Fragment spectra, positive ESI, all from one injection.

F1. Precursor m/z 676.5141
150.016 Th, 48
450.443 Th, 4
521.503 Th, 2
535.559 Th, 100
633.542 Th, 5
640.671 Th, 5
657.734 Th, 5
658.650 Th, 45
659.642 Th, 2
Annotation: Likely inorganic or metal-containing ion. RT = 20.6 min

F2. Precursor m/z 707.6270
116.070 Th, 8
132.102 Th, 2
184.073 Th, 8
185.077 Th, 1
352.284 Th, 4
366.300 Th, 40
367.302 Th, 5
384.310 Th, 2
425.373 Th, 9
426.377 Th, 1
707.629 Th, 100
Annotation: Formula candidates: C43H83N2O5+ 0.80. Under C43H83N2O5+: main product ions: 425.373 C25H49N2O3+, 366.300 C22H40NO3+, 352.284 C21H38NO3+, 132.102 C6H14NO2+, 116.070 C5H10NO2+. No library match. RT = 20.6 min

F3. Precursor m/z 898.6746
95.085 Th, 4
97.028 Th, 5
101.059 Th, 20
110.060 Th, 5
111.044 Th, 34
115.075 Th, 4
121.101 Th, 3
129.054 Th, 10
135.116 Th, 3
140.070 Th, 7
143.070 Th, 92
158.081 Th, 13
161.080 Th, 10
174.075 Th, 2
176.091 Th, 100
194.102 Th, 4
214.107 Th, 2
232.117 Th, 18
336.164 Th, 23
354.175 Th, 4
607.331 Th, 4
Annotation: Low-mass fragments fit 143.070 C7H11O3+, 111.044 C6H7O2+, 101.059 C5H9O2+. Formula: undetermined. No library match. RT = 20.7 min

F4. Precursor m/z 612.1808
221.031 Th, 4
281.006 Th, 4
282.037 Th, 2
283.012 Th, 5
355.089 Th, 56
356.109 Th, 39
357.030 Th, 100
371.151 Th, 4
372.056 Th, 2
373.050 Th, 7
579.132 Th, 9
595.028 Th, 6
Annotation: Likely siloxane background ion. This scan alone may not settle the call. RT = 20.8 min

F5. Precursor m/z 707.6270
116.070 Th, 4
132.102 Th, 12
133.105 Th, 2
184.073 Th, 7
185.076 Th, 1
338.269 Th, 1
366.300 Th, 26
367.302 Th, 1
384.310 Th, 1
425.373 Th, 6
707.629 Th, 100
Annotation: Low-mass fragments fit 132.102 C6H14NO2+, 116.070 C5H10NO2+. Formula candidates: C43H83N2O5+ 0.79. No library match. RT = 20.8 min

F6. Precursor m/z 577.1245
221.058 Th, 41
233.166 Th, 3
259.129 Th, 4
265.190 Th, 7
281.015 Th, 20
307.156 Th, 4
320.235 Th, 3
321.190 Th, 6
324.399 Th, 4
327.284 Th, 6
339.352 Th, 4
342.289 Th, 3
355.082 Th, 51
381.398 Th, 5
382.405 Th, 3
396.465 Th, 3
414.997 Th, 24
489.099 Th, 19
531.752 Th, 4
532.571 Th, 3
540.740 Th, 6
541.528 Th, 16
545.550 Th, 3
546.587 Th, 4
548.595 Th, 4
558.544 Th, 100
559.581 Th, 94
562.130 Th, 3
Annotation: Likely siloxane background ion. This scan alone may not settle the call. RT = 20.8 min

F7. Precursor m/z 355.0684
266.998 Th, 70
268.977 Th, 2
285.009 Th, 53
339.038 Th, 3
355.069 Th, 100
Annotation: Likely siloxane background ion. RT = 21.0 min

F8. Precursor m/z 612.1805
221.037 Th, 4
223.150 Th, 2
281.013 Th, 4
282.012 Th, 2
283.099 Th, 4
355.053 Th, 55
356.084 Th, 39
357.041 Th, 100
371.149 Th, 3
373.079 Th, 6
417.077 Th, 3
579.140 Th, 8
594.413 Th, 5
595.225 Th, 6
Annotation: Likely siloxane background ion. This scan alone may not settle the call. RT = 21.1 min

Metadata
Source given for the study: soil microbial community
Instrument: LTQ Orbitrap Velos Pro
Treatment: dry soil, no rewetting
Method: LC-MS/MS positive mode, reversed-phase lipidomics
Material: arid grassland soil
Time: 0 min after wet-up
Title: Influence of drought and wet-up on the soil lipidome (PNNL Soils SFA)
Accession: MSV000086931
